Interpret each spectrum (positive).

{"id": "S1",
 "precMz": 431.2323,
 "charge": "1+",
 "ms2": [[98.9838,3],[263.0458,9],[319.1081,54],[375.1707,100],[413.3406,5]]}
Mass differences fit C4H8 to 375.1707. Tentative formulas, best first: C25H36O4P+, score 0.35. Eluted at 5.7 min.

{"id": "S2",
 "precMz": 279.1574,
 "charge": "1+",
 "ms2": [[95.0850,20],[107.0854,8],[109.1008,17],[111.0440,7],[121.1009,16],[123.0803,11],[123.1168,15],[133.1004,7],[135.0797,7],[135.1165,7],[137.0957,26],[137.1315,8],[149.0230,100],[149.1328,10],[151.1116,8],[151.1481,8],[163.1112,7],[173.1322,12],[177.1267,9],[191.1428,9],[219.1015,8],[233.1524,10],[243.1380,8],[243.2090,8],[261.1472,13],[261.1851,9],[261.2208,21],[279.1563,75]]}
C16H23O4+; most likely C16H22O4 as [M+H]+. No structure assigned. Likely class: Benzene and substituted derivatives. Eluted at 5.9 min.
Peak formulas, by exact mass: 95.0850: C7H11+; 107.0854: C8H11+; 109.1008: C8H13+; 111.0440: C6H7O2+; 121.1009: C9H13+; 123.0803: C8H11O+; 123.1168: C9H15+; 133.1004: C10H13+; 135.0797: C9H11O+; 135.1165: C10H15+; 137.0957: C9H13O+; 137.1315: C10H17+; 149.0230: C8H5O3+; 149.1328: C11H17+; 151.1116: C10H15O+; 151.1481: C11H19+; 163.1112: C11H15O+; 173.1322: C13H17+; 177.1267: C12H17O+; 191.1428: C13H19O+ (C3H4O3 lost); 219.1015: C13H15O3+ (C3H8O lost); 233.1524: C15H21O2+ (CH2O2 lost); 243.1380: C16H19O2+ (2 H2O lost); 261.1472: C16H21O3+ (H2O lost); 279.1563: precursor
Ranked candidates for C16H22O4 [M+H]+: Dibutyl phthalate, CCCCOC(=O)c1ccccc1C(=O)OCCCC, p=0.13; Octyl hydrogen phthalate, CCCCCCCCOC(=O)c1ccccc1C(=O)O, p=0.04; something else, p=0.83

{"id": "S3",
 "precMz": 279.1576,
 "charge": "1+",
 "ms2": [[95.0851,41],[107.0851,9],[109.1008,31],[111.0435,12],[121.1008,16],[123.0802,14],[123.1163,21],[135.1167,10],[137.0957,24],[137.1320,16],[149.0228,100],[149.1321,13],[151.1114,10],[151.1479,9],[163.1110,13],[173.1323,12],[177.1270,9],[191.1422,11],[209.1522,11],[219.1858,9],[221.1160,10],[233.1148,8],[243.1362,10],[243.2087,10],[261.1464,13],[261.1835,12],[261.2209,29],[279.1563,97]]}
C16H23O4+; most likely C16H22O4 as [M+H]+. No structure assigned. Likely class: Benzene and substituted derivatives. Eluted at 7.0 min.
Peak formulas, by exact mass: 95.0851: C7H11+; 107.0851: C8H11+; 109.1008: C8H13+; 111.0435: C6H7O2+; 121.1008: C9H13+; 123.0802: C8H11O+; 123.1163: C9H15+; 135.1167: C10H15+; 137.0957: C9H13O+; 137.1320: C10H17+; 149.0228: C8H5O3+; 149.1321: C11H17+; 151.1114: C10H15O+; 151.1479: C11H19+; 163.1110: C11H15O+; 173.1323: C13H17+; 177.1270: C12H17O+; 191.1422: C13H19O+ (C3H4O3 lost); 209.1522: C13H21O2+ (C3H2O2 lost); 221.1160: C13H17O3+ (C3H6O lost); 243.1362: C16H19O2+ (2 H2O lost); 279.1563: precursor
Ranked candidates for C16H22O4 [M+H]+: Dibutyl phthalate, CCCCOC(=O)c1ccccc1C(=O)OCCCC, p=0.20; Diisobutyl phthalate, CC(C)COC(=O)c1ccccc1C(=O)OCC(C)C, p=0.11; MEHP, CCCCC(CC)COC(=O)c1ccccc1C(=O)O, p=0.06; Octyl hydrogen phthalate, CCCCCCCCOC(=O)c1ccccc1C(=O)O, p=0.04; something else, p=0.59

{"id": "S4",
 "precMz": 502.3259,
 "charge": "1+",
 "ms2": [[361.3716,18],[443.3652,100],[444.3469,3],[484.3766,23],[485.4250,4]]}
Best ion formula, uncertain: C26H49NO6P+. This scan alone may not settle the call. Eluted at 6.7 min.

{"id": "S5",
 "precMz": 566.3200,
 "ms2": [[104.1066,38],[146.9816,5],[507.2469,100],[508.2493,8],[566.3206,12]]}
Likely the lipid LPC 20:4 (C28H50NO7P, [M+Na]+). Eluted at 6.6 min.
Peak formulas, by exact mass: 104.1066: C5H14NO+; 146.9816: C2H5NaO4P+; 507.2469: C25H41NaO7P+ (C3H9N lost); 566.3206: precursor

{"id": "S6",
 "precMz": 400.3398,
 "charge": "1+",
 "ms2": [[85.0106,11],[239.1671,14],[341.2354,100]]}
Best ion formula, uncertain: C23H46NO4+. Some main peaks are unassigned, so the spectrum may be mixed. Eluted at 7.1 min.

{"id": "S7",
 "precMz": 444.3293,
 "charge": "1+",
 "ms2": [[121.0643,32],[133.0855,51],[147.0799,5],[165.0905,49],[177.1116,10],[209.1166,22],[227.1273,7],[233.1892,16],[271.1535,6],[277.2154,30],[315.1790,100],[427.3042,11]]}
[M+NH4]+ of C24H42O6, probably CC(C)(C)CC(C)(C)c1ccc(OCCOCCOCCOCCOCCO)cc1. Likely class: Benzene and substituted derivatives. Eluted at 6.1 min.
Peak formulas, by exact mass: 121.0643: C8H9O+; 147.0799: C10H11O+; 165.0905: C10H13O2+; 209.1166: C12H17O3+; 227.1273: C12H19O4+; 233.1892: C16H25O+ (*CCOc1ccc(C(C)(C)CC(C)(C)C)cc1); 271.1535: C14H23O5+; 315.1790: C16H27O6+ (*c1ccc(OCCOCCOCCOCCOCCO)cc1); 427.3042: C24H43O6+ (NH3 lost)
Ranked candidates for C24H42O6 [M+NH4]+: CC(C)(C)CC(C)(C)c1ccc(OCCOCCOCCOCCOCCO)cc1, p=0.71; CCCCCC(C)(C)c1ccc(OCCOCCOCCOCCOCCO)cc1, p=0.04; something else, p=0.25

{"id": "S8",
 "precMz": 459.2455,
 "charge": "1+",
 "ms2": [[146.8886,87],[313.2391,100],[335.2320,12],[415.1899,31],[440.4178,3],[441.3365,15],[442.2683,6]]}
Best ion formula, uncertain: C21H41NaO7P+. This scan alone may not settle the call. Eluted at 7.4 min.

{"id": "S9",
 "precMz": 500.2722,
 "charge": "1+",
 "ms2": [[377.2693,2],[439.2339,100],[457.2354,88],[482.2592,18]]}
The ion is C23H44NNaO7P+. This scan alone may not settle the call. Eluted at 7.0 min.

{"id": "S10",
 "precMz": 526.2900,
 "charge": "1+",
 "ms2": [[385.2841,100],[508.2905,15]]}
Best ion formula, uncertain: C27H45NO7P+. This scan alone may not settle the call. Eluted at 6.5 min.

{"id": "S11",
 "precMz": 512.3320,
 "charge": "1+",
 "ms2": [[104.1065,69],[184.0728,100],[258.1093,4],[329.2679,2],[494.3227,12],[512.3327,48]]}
A weak lead: LPC 16:0;O, C24H50NO8P, [M+H]+. Eluted at 6.6 min.
Peak formulas, by exact mass: 104.1065: C5H14NO+; 184.0728: C5H15NO4P+; 258.1093: C8H21NO6P+; 494.3227: C24H49NO7P+ (H2O lost); 512.3327: precursor

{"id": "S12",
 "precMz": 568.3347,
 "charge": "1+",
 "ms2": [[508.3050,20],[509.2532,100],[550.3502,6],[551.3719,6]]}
Best ion formula, uncertain: C28H52NNaO7P+. This scan alone may not settle the call. Eluted at 7.3 min.

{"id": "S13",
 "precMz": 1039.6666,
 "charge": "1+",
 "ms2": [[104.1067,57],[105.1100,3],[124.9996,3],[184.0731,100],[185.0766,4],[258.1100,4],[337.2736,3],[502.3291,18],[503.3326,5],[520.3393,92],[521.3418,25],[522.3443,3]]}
Best ion formula, uncertain: C52H101N2O14P2+. Likely class: Glycerophospholipids. Eluted at 6.7 min.
Peak formulas, by exact mass: 104.1067: C5H14NO+; 184.0731: C5H15NO4P+

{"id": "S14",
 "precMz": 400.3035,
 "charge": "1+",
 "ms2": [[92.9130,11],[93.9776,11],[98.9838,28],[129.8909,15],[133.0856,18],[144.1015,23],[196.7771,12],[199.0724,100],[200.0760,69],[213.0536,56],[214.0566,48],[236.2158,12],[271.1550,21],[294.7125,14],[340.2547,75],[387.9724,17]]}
Best ion formula, uncertain: C22H42NO5+. This scan alone may not settle the call. Eluted at 6.2 min.

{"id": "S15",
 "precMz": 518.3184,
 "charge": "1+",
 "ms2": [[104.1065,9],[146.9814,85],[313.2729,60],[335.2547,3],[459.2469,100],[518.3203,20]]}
A weak lead: LPC 16:0, C24H50NO7P, [M+Na]+. Eluted at 7.2 min.
Peak formulas, by exact mass: 104.1065: C5H14NO+; 146.9814: C2H5NaO4P+; 313.2729: C19H37O3+; 459.2469: C21H41NaO7P+ (C3H9N lost); 518.3203: precursor

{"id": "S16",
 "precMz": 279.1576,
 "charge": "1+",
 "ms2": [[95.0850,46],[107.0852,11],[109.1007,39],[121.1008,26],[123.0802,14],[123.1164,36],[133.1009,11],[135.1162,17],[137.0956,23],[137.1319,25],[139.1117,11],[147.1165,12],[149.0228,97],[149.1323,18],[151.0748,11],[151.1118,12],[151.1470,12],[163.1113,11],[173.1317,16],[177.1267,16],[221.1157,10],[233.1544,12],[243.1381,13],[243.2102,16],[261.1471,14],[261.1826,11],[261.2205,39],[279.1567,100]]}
C16H23O4+; most likely C16H22O4 as [M+H]+. No structure assigned. This scan alone may not settle the call. Eluted at 6.3 min.
Peak formulas, by exact mass: 95.0850: C7H11+; 107.0852: C8H11+; 109.1007: C8H13+; 121.1008: C9H13+; 123.0802: C8H11O+; 123.1164: C9H15+; 133.1009: C10H13+; 135.1162: C10H15+; 137.0956: C9H13O+; 137.1319: C10H17+; 139.1117: C9H15O+; 147.1165: C11H15+; 149.0228: C8H5O3+; 149.1323: C11H17+; 151.0748: C9H11O2+; 151.1118: C10H15O+; 151.1470: C11H19+; 163.1113: C11H15O+; 173.1317: C13H17+; 177.1267: C12H17O+; 221.1157: C13H17O3+ (C3H6O lost); 243.1381: C16H19O2+ (2 H2O lost); 261.1471: C16H21O3+ (H2O lost); 279.1567: precursor
Ranked candidates for C16H22O4 [M+H]+: Dibutyl phthalate, CCCCOC(=O)c1ccccc1C(=O)OCCCC, p=0.14; Octyl hydrogen phthalate, CCCCCCCCOC(=O)c1ccccc1C(=O)O, p=0.06; Diisobutyl phthalate, CC(C)COC(=O)c1ccccc1C(=O)OCC(C)C, p=0.03; bis(prop-1-ynyl) decanedioate, CC#COC(=O)CCCCCCCCC(=O)OC#CC, p=0.03; something else, p=0.74

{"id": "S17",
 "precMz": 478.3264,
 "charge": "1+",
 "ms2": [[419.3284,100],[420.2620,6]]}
Best ion formula, uncertain: C24H49NO6P+. Eluted at 7.4 min.
Peak formulas, by exact mass: 419.3284: C23H48O4P+ (CHNO2 lost)

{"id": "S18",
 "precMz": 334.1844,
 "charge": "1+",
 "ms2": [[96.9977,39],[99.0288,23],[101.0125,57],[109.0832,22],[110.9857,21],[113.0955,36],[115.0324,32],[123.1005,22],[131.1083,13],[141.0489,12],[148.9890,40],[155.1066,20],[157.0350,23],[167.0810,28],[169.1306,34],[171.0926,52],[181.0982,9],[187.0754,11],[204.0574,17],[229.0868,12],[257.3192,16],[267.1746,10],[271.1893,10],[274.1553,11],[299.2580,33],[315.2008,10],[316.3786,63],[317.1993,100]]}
The ion is C15H28NO7+. This scan alone may not settle the call. Some main peaks are unassigned, so the spectrum may be mixed. Eluted at 6.2 min.

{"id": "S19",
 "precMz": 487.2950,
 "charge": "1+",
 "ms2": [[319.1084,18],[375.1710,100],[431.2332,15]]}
[M+H]+ of C29H43O4P; best candidate, uncertain: CC(C)(C)c1cc2c(c(C(C)(C)C)c1)OP(=O)(O)Oc1c(cc(C(C)(C)C)cc1C(C)(C)C)C2. Likely class: Organic phosphoric acids and derivatives. Eluted at 5.5 min.
Peak formulas, by exact mass: 319.1084: C17H20O4P+; 375.1710: C21H28O4P+; 431.2332: C25H36O4P+ (C4H8 lost)
Ranked candidates for C29H43O4P [M+H]+: CC(C)(C)c1cc2c(c(C(C)(C)C)c1)OP(=O)(O)Oc1c(cc(C(C)(C)C)cc1C(C)(C)C)C2, p=0.54; CC(C)(C)c1ccc2c(C(C)(C)C)c1Cc1c(C(C)(C)C)ccc(c1C(C)(C)C)OP(=O)(O)O2, p=0.04; COP1(=O)Oc2c(cc(C(C)(C)C)cc2C(C)(C)C)-c2cc(C(C)(C)C)cc(C(C)(C)C)c2O1, p=0.04; CC(C)(C)c1cc2c(c(C(C)(C)C)c1)Cc1c(cc(C(C)(C)C)cc1C(C)(C)C)OP(=O)(O)O2, p=0.04; something else, p=0.34

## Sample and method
Organism or sample type: Homo sapiens
Acquired on: LTQ Velos ETD
Preparation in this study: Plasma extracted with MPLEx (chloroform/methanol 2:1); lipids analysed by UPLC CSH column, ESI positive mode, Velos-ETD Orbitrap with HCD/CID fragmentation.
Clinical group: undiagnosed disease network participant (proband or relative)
Method: LC-MS/MS lipidomics, positive mode
Material: blood plasma
Data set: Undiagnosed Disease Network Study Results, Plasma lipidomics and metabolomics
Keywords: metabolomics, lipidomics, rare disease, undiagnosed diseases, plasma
